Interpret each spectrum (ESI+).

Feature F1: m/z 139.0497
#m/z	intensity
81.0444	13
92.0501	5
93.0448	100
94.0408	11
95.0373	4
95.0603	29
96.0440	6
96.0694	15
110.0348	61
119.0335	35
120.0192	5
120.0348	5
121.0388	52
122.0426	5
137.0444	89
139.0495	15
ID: Likely Urocanic acid, O=C(O)C=Cc1cnc[nH]1 (C6H6N2O2, [M+H]+). tR 0.3 min.

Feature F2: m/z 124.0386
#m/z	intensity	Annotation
78.0339	45	C5H4N+ loss of CH2O2
79.0418	4
80.0500	54	C5H6N+ loss of CO2
81.0509	3
95.0590	3
96.0436	41	C5H6NO+ loss of CO
97.0451	3
124.0387	100	precursor
ID: Likely nicotinic acid, O=C(O)c1cccnc1 (C6H5NO2, [M+H]+). Likely class: Pyridines and derivatives. tR 0.4 min.
Structure candidates for C6H5NO2 [M+H]+, most likely first: nicotinic acid, O=C(O)c1cccnc1 0.89 | other 0.11

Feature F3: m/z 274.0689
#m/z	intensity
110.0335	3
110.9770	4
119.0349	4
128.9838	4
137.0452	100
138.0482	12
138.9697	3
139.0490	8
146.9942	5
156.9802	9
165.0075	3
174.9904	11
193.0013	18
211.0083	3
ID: Ion formula probably C9H17KNO6+. Another ion of the same compound would help confirm this. tR 0.5 min.

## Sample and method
Sample origin: Rattus norvegicus
Acquired on: impact
Sample metadata: material: cecal content; method: C18 reversed-phase UHPLC, positive mode, Bruker maXis Impact
